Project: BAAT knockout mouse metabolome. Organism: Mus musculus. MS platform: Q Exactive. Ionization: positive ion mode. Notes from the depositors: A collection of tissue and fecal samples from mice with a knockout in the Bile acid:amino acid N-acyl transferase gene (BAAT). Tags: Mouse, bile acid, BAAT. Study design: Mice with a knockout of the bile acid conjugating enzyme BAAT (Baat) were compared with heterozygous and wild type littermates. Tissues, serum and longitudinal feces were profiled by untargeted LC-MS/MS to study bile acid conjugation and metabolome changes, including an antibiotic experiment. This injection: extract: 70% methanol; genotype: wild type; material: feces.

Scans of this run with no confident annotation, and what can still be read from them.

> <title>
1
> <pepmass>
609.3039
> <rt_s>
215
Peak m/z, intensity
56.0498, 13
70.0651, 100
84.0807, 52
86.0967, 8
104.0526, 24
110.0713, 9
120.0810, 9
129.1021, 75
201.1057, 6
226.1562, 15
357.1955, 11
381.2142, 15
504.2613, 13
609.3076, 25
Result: Fragments with one fitting formula: 129.1021 C6H13N2O+, 120.0810 C8H10N+, 110.0713 C5H8N3+, 86.0967 C5H12N+, 84.0807 C5H10N+, 70.0651 C4H8N+, 56.0498 C3H6N+. Commonly read as 84.0807 (lysine or pipecolate immonium), 70.0651 (proline immonium), though other structures fit. No formula scored well. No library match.

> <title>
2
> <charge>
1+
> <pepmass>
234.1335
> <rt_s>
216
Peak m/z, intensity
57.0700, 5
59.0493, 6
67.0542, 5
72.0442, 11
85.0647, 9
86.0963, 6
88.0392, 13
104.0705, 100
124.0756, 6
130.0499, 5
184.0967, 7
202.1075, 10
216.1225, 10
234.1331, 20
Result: Tentatively Methyl pantothenate, COC(=O)CCNC(=O)C(O)C(C)(C)CO (C10H19NO5, [M+H]+). Confidence 0.65.
Assigned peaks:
  234.1331 C10H20NO5+ (precursor)
  216.1225 C10H18NO4+ loss of H2O
  202.1075 C9H16NO4+ loss of CH4O
  184.0967 C9H14NO3+ loss of CH6O2
  130.0499 C5H8NO3+ loss of C5H12O2
  124.0756 C7H10NO+ loss of C3H10O4
  104.0705 C4H10NO2+ loss of C6H10O3
  88.0392 C3H6NO2+ loss of C7H14O3
  86.0963 C5H12N+ loss of C5H8O5
  85.0647 C5H9O+ loss of C5H11NO4
  72.0442 C3H6NO+ loss of C7H14O4
  67.0542 C5H7+ loss of C5H13NO5
  59.0493 C3H7O+ loss of C7H13NO4
  57.0700 C4H9+ loss of C6H11NO5
Ranked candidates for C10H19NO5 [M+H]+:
  Methyl pantothenate, COC(=O)CCNC(=O)C(O)C(C)(C)CO 65%
  none of these 35%

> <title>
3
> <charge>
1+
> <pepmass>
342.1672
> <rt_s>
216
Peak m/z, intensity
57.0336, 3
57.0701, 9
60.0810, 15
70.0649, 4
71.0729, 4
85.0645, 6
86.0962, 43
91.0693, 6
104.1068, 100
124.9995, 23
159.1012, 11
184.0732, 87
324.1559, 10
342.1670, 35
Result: A weak lead: LPC 5:0, C13H28NO7P, [M+H]+. Confidence 0.53.
Assigned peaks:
  342.1670 C13H29NO7P+ (precursor)
  324.1559 C13H27NO6P+ loss of H2O
  184.0732 C5H15NO4P+ loss of C8H14O3
  159.1012 C8H15O3+ loss of C5H14NO4P
  124.9995 C2H6O4P+
  104.1068 C5H14NO+
  86.0962 C5H12N+
  85.0645 C5H9O+
  60.0810 C3H10N+
  57.0701 C4H9+
